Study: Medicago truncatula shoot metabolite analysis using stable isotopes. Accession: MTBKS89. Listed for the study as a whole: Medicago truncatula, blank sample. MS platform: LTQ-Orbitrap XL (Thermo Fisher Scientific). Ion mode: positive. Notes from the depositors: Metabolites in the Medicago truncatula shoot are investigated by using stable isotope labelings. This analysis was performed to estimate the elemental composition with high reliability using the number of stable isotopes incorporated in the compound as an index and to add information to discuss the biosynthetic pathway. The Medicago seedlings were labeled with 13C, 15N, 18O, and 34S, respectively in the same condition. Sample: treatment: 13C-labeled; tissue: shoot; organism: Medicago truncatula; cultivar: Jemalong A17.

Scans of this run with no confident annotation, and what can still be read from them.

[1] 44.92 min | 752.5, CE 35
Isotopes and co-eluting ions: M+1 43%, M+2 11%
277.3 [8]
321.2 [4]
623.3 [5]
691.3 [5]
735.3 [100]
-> Ion formula probably C38H74NO13+. This spectrum alone may not be enough to confirm it.

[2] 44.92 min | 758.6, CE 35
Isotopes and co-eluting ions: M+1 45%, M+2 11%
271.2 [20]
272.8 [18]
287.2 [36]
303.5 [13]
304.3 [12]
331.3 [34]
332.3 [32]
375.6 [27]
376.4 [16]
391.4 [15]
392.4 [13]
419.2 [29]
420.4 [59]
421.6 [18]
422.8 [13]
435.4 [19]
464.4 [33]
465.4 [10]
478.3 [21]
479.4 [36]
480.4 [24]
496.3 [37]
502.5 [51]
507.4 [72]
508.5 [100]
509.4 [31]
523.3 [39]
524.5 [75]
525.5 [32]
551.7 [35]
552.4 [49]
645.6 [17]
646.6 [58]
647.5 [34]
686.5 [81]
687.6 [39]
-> Ion formula probably C42H81NO8P+. This spectrum alone may not be enough to confirm it.

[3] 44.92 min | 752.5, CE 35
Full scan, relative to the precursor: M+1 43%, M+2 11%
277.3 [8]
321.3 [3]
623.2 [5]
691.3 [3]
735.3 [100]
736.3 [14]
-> Ion formula probably C38H74NO13+. This spectrum alone may not be enough to confirm it.

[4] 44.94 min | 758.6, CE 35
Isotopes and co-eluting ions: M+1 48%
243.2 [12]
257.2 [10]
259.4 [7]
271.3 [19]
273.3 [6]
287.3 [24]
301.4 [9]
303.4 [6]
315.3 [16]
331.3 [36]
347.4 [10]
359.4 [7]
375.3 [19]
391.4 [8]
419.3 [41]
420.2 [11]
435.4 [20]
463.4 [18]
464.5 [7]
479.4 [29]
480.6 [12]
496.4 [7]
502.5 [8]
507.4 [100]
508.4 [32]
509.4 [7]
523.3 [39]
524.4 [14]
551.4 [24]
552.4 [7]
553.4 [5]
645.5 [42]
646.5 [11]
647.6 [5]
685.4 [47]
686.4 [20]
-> Ion formula probably C42H81NO8P+. This spectrum alone may not be enough to confirm it.

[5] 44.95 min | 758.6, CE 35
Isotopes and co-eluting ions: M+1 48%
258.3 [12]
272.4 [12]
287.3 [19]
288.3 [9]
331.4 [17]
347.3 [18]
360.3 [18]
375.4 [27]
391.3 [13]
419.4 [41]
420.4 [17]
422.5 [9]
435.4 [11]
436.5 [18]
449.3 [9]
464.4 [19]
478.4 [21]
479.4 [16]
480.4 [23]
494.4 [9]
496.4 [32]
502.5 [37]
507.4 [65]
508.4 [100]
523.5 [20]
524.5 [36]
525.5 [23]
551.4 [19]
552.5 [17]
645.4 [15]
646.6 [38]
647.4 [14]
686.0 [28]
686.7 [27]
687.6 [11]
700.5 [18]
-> Ion formula probably C42H81NO8P+. This spectrum alone may not be enough to confirm it.

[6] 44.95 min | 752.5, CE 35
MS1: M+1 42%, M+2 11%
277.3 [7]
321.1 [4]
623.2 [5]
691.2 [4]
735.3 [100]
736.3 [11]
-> Ion formula probably C38H74NO13+. This spectrum alone may not be enough to confirm it.

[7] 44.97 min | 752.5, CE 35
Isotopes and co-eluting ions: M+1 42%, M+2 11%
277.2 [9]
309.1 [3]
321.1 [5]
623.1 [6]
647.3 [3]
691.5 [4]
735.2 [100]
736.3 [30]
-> Ion formula probably C38H74NO13+. This spectrum alone may not be enough to confirm it.

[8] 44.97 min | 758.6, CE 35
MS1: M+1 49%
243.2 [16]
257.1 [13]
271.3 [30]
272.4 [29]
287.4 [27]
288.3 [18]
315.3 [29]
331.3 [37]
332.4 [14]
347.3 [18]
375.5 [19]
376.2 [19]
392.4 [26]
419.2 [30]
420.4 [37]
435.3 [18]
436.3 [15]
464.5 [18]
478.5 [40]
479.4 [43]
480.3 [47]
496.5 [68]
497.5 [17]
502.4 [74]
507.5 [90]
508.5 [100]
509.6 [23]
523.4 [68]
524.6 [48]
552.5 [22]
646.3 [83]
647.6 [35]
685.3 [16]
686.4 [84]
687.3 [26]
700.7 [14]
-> Ion formula probably C42H81NO8P+. This spectrum alone may not be enough to confirm it.

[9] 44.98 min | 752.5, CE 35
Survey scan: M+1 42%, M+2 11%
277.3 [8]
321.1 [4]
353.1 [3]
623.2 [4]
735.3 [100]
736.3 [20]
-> Ion formula probably C38H74NO13+. This spectrum alone may not be enough to confirm it.

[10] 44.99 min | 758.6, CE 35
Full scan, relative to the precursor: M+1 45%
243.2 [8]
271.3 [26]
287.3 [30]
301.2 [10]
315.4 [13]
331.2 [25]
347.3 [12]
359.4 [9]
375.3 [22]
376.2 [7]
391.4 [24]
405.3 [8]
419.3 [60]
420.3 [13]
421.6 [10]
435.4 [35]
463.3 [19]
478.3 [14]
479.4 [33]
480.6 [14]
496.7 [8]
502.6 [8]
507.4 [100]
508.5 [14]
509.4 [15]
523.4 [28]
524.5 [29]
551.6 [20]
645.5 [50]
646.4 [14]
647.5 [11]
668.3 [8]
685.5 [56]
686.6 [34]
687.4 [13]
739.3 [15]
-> Ion formula probably C42H81NO8P+. This spectrum alone may not be enough to confirm it. (p = 0.75)

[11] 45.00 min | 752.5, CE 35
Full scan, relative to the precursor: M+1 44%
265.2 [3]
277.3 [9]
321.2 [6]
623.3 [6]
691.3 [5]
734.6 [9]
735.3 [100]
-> Ion formula probably C38H74NO13+. This spectrum alone may not be enough to confirm it.

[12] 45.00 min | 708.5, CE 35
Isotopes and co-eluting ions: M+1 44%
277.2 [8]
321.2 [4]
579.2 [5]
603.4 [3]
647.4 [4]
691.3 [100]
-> Ion formula probably C36H70NO12+. This spectrum alone may not be enough to confirm it.

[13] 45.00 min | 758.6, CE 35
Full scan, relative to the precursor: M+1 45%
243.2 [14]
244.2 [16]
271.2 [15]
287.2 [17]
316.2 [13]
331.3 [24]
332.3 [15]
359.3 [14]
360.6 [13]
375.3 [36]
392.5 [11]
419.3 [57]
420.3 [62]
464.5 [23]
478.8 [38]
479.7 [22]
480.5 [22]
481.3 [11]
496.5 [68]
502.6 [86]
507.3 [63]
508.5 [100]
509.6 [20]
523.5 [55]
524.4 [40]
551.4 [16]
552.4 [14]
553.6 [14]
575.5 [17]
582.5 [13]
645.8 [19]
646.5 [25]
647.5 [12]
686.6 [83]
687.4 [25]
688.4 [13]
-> Ion formula probably C42H81NO8P+. This spectrum alone may not be enough to confirm it.

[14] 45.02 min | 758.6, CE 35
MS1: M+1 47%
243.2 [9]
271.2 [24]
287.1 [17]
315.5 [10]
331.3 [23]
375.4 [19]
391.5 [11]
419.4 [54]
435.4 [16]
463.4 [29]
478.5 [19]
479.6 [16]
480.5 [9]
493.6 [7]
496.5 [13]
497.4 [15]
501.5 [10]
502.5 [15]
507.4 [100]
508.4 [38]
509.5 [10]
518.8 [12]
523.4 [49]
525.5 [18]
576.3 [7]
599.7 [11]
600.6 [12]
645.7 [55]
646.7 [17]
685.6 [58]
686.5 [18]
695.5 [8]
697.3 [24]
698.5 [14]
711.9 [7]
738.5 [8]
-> Ion formula probably C42H81NO8P+. This spectrum alone may not be enough to confirm it. (p = 0.76)

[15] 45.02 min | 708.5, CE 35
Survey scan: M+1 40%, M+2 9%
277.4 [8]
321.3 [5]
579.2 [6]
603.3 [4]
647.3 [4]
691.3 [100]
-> Ion formula probably C36H70NO12+. This spectrum alone may not be enough to confirm it.

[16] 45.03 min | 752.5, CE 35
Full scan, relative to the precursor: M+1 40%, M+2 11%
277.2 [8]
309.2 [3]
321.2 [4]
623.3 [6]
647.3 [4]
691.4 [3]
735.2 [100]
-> Ion formula probably C38H74NO13+. This spectrum alone may not be enough to confirm it.
